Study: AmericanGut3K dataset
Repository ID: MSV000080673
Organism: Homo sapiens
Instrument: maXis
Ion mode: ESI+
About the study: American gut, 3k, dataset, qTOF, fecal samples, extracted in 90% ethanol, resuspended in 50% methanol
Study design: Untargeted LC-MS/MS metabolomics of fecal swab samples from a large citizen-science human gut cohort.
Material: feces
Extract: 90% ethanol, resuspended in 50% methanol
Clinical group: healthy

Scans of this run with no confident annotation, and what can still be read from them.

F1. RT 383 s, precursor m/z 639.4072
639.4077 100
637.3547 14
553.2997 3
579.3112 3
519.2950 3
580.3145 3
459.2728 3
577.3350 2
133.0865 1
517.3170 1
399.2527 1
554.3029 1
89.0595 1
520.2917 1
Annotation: Ion formula probably C33H60NaO10+. A better scan would help confirm this.

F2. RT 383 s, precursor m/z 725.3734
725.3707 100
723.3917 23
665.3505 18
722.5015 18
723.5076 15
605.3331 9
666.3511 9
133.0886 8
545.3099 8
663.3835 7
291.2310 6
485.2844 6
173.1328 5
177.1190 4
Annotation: Ion formula probably C35H58NaO14+. A better scan would help confirm this.

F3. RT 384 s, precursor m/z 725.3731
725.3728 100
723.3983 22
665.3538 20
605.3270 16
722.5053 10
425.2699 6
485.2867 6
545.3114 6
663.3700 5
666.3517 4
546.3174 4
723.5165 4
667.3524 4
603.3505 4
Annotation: Ion formula probably C35H58NaO14+. A better scan would help confirm this. Confidence 0.77.
Annotated peaks: 485.2867 C27H42NaO6+; 546.3174 C29H47NaO8+•; 663.3700 C34H56NaO11+ (CH2O3 lost); 665.3538 C35H53O12+ (H5NaO2 lost); 725.3728 C35H58NaO14+ precursor

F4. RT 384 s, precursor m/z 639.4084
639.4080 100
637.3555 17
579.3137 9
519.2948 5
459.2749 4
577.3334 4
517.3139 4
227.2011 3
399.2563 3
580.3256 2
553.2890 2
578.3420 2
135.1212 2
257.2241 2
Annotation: Ion formula probably C33H60NaO10+. A better scan would help confirm this.

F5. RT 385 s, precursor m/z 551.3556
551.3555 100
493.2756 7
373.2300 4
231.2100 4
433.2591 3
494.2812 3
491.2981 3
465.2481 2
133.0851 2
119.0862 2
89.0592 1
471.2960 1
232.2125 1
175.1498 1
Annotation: Ion formula probably C29H52NaO8+. This ion alone may not settle the call. Confidence 0.85.
Annotated peaks: 119.0862 C9H11+; 231.2100 C17H27+; 471.2960 C25H43O8+ (C4H9Na lost); 491.2981 C26H44NaO7+ (C3H8O lost); 493.2756 C25H42NaO8+ (C4H10 lost); 551.3555 C29H52NaO8+ precursor

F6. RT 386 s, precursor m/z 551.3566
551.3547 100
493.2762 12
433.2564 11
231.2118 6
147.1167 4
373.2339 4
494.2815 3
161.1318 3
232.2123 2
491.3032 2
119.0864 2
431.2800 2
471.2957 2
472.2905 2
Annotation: Ion formula probably C31H51O8+. A better scan would help confirm this. Confidence 0.79.
Annotated peaks: 147.1167 C11H15+; 161.1318 C12H17+; 431.2800 C26H39O5+ (C5H12O3 lost); 433.2564 C25H37O6+ (C6H14O2 lost); 471.2957 C25H43O8+ (C6H8 lost); 493.2762 C27H41O8+ (C4H10 lost); 551.3547 C31H51O8+ precursor

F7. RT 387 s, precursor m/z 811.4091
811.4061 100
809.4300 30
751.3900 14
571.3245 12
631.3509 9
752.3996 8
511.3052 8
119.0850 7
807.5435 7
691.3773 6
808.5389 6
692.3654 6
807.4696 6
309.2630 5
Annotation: Ion formula probably C39H64NaO16+. A better scan would help confirm this.

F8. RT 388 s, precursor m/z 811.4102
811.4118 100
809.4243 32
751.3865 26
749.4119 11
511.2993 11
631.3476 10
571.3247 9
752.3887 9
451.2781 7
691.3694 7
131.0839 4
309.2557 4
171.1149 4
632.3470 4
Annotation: Ion formula probably C41H63O16+. A better scan would help confirm this.

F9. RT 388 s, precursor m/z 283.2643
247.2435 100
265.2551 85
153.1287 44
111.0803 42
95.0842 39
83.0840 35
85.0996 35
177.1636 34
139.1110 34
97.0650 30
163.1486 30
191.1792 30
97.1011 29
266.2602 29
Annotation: Composition C18H35O2+; not identified further. A better scan would help confirm this.

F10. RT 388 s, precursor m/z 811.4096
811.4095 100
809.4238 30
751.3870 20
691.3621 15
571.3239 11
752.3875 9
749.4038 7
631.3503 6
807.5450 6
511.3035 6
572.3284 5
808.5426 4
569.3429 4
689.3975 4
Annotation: Ion formula probably C39H64NaO16+. A better scan would help confirm this. Confidence 0.81.
Annotated peaks: 511.3035 C29H44NaO6+; 569.3429 C32H50NaO7+; 571.3239 C31H48NaO8+; 572.3284 C31H49NaO8+•; 631.3503 C28H55O15+ (C11H9NaO lost); 689.3975 C31H61O16+ (C8H3Na lost); 691.3621 C35H56NaO12+ (C4H8O4 lost); 749.4038 C38H62NaO13+ (CH2O3 lost); 751.3870 C37H60NaO14+ (C2H4O2 lost); 811.4095 C39H64NaO16+ precursor

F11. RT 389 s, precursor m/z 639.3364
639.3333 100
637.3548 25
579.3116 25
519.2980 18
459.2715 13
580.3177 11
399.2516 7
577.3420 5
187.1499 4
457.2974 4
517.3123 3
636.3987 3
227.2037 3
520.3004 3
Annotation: Ion formula probably C31H52NaO12+. A better scan would help confirm this. Confidence 0.79.
Annotated peaks: 399.2516 C23H36NaO4+; 457.2974 C21H45O10+ (C10H7NaO2 lost); 459.2715 C25H40NaO6+ (C6H12O6 lost); 579.3116 C29H48NaO10+ (C2H4O2 lost); 639.3333 C31H52NaO12+ precursor

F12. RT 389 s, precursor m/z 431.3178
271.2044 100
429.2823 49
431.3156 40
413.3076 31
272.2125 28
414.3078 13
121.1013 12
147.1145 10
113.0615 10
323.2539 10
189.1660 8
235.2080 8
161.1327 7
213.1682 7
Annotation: Composition C27H43O4+; not identified further. A better scan would help confirm this. Confidence 0.94.
Annotated peaks: 121.1013 C9H13+; 161.1327 C12H17+; 271.2044 C19H27O+ (C8H16O3 lost); 272.2125 C19H28O+•; 431.3156 C27H43O4+ precursor

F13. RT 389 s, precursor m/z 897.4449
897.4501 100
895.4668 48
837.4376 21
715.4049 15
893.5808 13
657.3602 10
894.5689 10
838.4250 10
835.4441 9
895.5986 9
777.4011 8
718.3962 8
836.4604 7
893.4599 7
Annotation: Ion formula probably C43H70NaO18+. A better scan would help confirm this.

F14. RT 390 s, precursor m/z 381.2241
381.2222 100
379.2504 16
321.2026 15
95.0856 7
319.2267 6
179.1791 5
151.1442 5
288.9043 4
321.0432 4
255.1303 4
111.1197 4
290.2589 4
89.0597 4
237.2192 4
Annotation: Composition C19H34NaO6+; not identified further. A better scan would help confirm this.

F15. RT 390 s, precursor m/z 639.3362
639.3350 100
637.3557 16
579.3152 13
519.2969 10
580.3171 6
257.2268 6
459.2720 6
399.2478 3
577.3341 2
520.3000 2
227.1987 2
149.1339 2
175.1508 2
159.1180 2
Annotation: Ion formula probably C31H52NaO12+. A better scan would help confirm this. Confidence 0.79.
Annotated peaks: 227.1987 C14H27O2+; 257.2268 C19H29+; 399.2478 C23H36NaO4+; 459.2720 C25H40NaO6+ (C6H12O6 lost); 519.2969 C29H43O8+ (C2H9NaO4 lost); 577.3341 C30H50NaO9+ (CH2O3 lost); 639.3350 C31H52NaO12+ precursor

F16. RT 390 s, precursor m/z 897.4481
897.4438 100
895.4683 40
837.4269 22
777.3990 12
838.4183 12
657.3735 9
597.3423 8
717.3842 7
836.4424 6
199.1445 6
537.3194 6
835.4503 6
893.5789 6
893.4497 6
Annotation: Ion formula probably C43H70NaO18+. A better scan would help confirm this.

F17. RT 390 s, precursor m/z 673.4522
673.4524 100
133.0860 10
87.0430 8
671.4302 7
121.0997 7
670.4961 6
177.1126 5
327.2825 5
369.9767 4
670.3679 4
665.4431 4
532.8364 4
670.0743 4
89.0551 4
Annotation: Ion formula probably C36H65O11+. A better scan would help confirm this.

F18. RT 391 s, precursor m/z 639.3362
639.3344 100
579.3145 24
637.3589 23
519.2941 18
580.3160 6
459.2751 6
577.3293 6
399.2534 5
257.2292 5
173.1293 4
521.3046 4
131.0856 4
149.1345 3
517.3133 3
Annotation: Ion formula probably C31H52NaO12+. A better scan would help confirm this. Confidence 0.79.
Annotated peaks: 131.0856 C10H11+; 521.3046 C27H46NaO8+ (C4H6O4 lost); 639.3344 C31H52NaO12+ precursor

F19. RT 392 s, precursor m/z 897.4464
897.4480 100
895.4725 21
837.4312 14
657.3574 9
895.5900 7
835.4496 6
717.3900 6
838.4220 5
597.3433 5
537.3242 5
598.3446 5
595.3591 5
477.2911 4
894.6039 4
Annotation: Ion formula probably C43H70NaO18+. A better scan would help confirm this.

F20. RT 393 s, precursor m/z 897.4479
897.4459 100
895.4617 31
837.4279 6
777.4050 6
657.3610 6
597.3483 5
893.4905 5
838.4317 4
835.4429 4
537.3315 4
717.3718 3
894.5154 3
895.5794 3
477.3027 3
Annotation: Ion formula probably C43H70NaO18+. A better scan would help confirm this.

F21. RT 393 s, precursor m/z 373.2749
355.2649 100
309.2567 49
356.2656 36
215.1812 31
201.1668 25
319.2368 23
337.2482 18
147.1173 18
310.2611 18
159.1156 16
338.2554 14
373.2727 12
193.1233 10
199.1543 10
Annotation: Composition C24H37O3+; not identified further. A better scan would help confirm this.

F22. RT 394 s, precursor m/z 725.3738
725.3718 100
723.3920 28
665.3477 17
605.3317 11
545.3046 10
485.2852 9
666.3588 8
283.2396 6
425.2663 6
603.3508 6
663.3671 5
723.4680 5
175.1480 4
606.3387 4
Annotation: Ion formula probably C35H58NaO14+. A better scan would help confirm this. Confidence 0.79.
Annotated peaks: 175.1480 C13H19+; 425.2663 C25H38NaO4+; 485.2852 C27H42NaO6+; 545.3046 C29H46NaO8+ (C6H12O6 lost); 663.3671 C34H56NaO11+ (CH2O3 lost); 665.3477 C33H54NaO12+ (C2H4O2 lost); 725.3718 C35H58NaO14+ precursor

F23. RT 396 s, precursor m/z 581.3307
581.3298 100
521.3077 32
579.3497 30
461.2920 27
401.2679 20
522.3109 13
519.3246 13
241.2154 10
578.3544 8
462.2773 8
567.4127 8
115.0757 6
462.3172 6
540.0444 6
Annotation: Ion formula probably C31H49O10+. A better scan would help confirm this.

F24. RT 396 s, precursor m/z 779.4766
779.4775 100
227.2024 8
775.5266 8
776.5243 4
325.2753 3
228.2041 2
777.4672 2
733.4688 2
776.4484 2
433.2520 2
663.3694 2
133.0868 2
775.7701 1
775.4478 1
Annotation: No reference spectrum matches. Formula: undetermined. Precursor loses CH2O2 to 733.4688.

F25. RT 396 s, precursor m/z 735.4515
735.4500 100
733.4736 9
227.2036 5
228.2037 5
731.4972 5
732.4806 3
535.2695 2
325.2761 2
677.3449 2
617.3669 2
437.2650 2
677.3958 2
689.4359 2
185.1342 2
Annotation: Ion formula probably C35H68NaO14+. This ion alone may not settle the call.

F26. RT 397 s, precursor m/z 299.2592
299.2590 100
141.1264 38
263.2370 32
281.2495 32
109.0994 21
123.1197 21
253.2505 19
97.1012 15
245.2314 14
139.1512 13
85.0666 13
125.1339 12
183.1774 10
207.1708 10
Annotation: Ion formula probably C18H35O3+.

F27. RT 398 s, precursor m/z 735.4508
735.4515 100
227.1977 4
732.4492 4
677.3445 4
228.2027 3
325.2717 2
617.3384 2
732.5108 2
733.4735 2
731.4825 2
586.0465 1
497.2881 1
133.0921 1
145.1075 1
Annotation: Ion formula probably C35H68NaO14+. This ion alone may not settle the call.

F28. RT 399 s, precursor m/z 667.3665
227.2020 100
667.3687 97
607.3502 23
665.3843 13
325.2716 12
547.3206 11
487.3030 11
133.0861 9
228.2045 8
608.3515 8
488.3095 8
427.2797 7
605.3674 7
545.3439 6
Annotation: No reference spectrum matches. Formula: undetermined. Precursor loses C6H12O6 to 487.3030. Fragments with one fitting formula: 133.0861 C6H13O3+.

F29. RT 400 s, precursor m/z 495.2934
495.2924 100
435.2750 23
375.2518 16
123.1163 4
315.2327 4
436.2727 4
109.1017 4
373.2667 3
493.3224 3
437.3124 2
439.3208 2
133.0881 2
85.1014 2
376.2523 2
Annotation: Ion formula probably C25H44NaO8+. Confidence 0.58.
Annotated peaks: 85.1014 C6H13+; 109.1017 C8H13+; 123.1163 C9H15+; 435.2750 C25H39O6+ (H5NaO2 lost); 495.2924 C25H44NaO8+ precursor
